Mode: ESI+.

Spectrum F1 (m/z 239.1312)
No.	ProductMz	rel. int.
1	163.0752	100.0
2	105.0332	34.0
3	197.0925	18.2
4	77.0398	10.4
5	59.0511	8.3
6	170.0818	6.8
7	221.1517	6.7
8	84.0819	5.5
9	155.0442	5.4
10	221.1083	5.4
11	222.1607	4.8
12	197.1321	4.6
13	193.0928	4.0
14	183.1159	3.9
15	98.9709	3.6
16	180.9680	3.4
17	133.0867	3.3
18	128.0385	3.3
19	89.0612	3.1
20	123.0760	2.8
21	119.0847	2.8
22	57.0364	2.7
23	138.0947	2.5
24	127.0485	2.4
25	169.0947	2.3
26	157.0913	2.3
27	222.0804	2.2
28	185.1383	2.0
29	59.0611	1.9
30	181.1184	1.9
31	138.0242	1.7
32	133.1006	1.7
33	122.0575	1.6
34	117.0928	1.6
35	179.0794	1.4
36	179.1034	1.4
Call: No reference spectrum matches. Formula: undetermined. Observed at 8.4 min.

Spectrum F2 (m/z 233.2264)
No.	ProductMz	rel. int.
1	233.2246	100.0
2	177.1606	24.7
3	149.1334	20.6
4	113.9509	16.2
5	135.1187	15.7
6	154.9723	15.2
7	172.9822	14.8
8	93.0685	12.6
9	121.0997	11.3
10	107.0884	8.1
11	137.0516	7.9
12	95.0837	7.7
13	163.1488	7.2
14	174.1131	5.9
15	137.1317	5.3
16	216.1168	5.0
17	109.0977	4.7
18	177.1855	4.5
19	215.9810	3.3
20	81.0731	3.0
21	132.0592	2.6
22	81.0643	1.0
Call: Best ion formula, uncertain: C17H29+. The call may need more than this one scan. Observed at 11.0 min.

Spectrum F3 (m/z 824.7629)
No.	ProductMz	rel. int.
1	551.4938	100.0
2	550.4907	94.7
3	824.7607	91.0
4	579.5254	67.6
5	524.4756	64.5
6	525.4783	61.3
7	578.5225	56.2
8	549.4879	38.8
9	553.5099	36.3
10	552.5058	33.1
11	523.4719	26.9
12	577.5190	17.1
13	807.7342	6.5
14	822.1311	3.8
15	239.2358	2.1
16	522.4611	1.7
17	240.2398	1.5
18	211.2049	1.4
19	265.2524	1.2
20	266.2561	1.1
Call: The ion is C51H100NO6+. The selected precursor is its M+2 isotope peak. Observed at 10.3 min.

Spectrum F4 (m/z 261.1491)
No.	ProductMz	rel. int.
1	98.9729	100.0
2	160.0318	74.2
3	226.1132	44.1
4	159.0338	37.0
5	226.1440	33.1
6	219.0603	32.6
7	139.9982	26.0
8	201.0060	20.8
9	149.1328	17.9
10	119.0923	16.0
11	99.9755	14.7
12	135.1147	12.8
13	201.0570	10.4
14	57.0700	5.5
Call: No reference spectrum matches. Formula: undetermined. Low-mass fragments fit 149.1328 C11H17+, 57.0700 C4H9+. Observed at 11.3 min.

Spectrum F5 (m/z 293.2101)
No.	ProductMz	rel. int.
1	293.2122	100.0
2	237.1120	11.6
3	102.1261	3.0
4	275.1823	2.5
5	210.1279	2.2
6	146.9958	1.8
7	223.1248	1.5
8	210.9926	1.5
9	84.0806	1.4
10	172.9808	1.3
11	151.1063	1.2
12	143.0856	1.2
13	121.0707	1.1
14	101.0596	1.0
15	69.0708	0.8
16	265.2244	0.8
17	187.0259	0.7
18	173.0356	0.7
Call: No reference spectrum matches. Formula: undetermined. Low-mass fragments fit 84.0806 C5H10N+. Observed at 8.8 min.

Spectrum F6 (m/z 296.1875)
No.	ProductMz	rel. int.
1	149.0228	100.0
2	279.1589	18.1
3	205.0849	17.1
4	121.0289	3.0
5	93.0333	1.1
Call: [M+NH4]+ of C16H22O4; probably Dibutyl phthalate, CCCCOC(=O)c1ccccc1C(=O)OCCCC or a near isomer. Likely class: Benzene and substituted derivatives. Confidence 0.90. Observed at 8.8 min.
Annotated peaks: m/z 149.0228 C8H5O3+; m/z 279.1589 C16H23O4+ (NH3 lost)
Candidates for C16H22O4 [M+NH4]+, with the chance of each: Dibutyl phthalate, CCCCOC(=O)c1ccccc1C(=O)OCCCC (0.45); Diisobutyl phthalate, CC(C)COC(=O)c1ccccc1C(=O)OCC(C)C (0.03); none of these (0.52)

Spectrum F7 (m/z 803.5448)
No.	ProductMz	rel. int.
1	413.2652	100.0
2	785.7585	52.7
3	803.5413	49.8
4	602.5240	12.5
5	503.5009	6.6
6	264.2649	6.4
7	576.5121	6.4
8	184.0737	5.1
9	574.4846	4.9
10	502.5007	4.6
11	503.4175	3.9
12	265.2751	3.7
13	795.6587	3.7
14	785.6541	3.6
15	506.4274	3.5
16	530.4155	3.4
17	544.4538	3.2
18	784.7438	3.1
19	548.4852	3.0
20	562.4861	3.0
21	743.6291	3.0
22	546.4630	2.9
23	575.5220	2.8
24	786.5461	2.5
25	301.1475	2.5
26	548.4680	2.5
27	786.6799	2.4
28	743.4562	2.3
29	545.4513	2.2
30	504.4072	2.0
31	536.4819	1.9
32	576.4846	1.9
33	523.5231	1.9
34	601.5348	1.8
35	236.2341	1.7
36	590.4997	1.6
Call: Best ion formula, uncertain: C48H76NaO8+. Confidence 0.80. Observed at 9.7 min.
Annotated peaks: m/z 413.2652 C24H38NaO4+; m/z 803.5413 precursor

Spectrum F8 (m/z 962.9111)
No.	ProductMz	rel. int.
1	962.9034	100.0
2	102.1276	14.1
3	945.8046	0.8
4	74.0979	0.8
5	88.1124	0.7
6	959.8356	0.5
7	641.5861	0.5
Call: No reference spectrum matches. Formula: undetermined. Low-mass fragments fit 102.1276 C6H16N+, 88.1124 C5H14N+. Observed at 10.9 min.

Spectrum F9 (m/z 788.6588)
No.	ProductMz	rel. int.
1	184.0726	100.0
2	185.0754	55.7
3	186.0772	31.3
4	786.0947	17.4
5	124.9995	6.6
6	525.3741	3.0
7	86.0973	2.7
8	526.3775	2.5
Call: Lipid PC O-37:1 (C45H90NO7P, [M+H]+); chains and positions are not fixed. Observed at 7.0 min.

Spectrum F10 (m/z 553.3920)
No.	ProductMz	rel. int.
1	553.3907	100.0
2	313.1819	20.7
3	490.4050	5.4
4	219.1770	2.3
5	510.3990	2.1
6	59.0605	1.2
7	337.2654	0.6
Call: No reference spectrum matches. Ranked ion formulas (unconfirmed): C34H54N2O2P+ (75% of fragment height). If right, neutral C34H53N2O2P, [M+H]+. Low-mass fragments fit 59.0605 C2H7N2+. Observed at 5.9 min.

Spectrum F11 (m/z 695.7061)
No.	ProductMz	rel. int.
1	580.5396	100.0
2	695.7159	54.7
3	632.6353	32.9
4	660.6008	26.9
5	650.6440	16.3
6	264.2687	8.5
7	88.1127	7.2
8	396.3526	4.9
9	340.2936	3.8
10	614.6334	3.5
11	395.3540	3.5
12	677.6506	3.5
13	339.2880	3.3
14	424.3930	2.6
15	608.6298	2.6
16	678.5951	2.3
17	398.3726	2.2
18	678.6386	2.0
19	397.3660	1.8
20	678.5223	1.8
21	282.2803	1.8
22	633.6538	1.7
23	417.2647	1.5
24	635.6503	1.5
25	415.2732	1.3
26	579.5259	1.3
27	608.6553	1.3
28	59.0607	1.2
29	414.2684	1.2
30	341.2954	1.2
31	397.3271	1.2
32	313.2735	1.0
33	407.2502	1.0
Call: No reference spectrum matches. Formula: undetermined. Neutral losses: C2H7N to 650.6440. Low-mass fragments fit 88.1127 C5H14N+. Observed at 9.0 min.

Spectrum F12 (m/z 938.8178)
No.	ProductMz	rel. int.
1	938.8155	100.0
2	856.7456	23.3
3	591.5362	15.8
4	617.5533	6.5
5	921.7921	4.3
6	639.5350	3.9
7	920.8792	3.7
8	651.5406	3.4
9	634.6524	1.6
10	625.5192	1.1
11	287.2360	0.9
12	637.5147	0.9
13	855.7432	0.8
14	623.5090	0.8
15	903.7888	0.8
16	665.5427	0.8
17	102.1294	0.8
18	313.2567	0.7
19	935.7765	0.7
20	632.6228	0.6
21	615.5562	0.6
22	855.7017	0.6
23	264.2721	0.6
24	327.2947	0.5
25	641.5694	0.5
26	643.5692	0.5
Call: The ion is C60H108NO6+. Likely class: Glycerolipids. Confidence 0.99. Observed at 10.6 min.
Annotated peaks: m/z 287.2360 C20H31O+; m/z 591.5362 C38H71O4+; m/z 625.5192 C41H69O4+; m/z 634.6524 C42H84NO2+; m/z 639.5350 C42H71O4+; m/z 651.5406 C39H73NO6+•; m/z 921.7921 C60H105O6+ (NH3 lost); m/z 938.8155 precursor

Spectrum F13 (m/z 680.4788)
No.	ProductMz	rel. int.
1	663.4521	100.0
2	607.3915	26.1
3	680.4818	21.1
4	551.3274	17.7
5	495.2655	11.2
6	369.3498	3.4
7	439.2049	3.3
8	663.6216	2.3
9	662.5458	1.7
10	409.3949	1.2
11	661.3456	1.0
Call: Likely Tris(2,4-di-tert-butylphenyl)phosphate, CC(C)(C)c1ccc(OP(=O)(Oc2ccc(C(C)(C)C)cc2C(C)(C)C)Oc2ccc(C(C)(C)C)cc2C(C)(C)C)c(C(C)(C)C)c1 (C42H63O4P, [M+NH4]+). Likely class: Organic phosphoric acids and derivatives. Confidence 0.73. Observed at 9.8 min.
Annotated peaks: m/z 495.2655 C30H40O4P+; m/z 551.3274 C34H48O4P+; m/z 607.3915 C38H56O4P+ (C4H11N lost); m/z 663.4521 C42H64O4P+ (NH3 lost); m/z 680.4818 precursor
Candidates for C42H63O4P [M+NH4]+, with the chance of each: Tris(2,4-di-tert-butylphenyl)phosphate, CC(C)(C)c1ccc(OP(=O)(Oc2ccc(C(C)(C)C)cc2C(C)(C)C)Oc2ccc(C(C)(C)C)cc2C(C)(C)C)c(C(C)(C)C)c1 (0.73); tris(3,5-ditert-butylphenyl) phosphate, CC(C)(C)c1cc(OP(=O)(Oc2cc(C(C)(C)C)cc(C(C)(C)C)c2)Oc2cc(C(C)(C)C)cc(C(C)(C)C)c2)cc(C(C)(C)C)c1 (0.04); none of these (0.23)

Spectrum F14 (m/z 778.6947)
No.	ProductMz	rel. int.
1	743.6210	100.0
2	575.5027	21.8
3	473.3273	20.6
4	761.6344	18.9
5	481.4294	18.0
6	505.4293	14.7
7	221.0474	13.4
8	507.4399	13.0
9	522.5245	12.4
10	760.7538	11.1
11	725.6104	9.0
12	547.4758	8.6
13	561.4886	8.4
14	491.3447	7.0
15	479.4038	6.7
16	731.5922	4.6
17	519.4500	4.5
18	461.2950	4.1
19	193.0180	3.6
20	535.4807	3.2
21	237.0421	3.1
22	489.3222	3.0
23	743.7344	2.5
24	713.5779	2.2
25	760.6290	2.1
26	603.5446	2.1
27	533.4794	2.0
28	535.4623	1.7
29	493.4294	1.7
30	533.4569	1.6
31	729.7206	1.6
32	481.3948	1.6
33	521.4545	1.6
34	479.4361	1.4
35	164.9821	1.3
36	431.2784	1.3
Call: Best ion formula, uncertain: C48H92NO6+. This scan alone may not settle the call. Observed at 9.7 min.

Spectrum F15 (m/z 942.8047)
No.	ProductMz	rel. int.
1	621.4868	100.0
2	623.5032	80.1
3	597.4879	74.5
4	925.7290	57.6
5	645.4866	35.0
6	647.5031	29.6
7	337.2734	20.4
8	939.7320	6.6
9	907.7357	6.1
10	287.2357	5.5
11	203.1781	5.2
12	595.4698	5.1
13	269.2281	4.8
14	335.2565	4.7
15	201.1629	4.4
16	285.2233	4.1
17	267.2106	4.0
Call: Best ion formula, uncertain: C57H109NNaO7+. This ion alone may not settle the call. Observed at 9.8 min.

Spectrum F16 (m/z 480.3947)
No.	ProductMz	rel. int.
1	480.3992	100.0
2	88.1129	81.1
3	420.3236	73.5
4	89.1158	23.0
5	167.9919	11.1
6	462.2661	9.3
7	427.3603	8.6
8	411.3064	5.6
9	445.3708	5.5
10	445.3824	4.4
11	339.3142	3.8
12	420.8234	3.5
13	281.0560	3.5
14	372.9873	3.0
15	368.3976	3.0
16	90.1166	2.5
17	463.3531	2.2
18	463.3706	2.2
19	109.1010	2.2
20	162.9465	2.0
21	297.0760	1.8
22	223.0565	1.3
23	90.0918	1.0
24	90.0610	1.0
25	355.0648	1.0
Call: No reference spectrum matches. Ranked ion formulas (unconfirmed): C31H50N3O+ (39% of fragment height). Low-mass fragments fit 88.1129 C5H14N+. Observed at 8.3 min.

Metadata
Organism or sample type: Homo sapiens
Run details: material: serum; time: 1 month; treatment: subcutaneous leptin; clinical group: fatty liver disease (NAFLD); method: positive mode QTOF
Study: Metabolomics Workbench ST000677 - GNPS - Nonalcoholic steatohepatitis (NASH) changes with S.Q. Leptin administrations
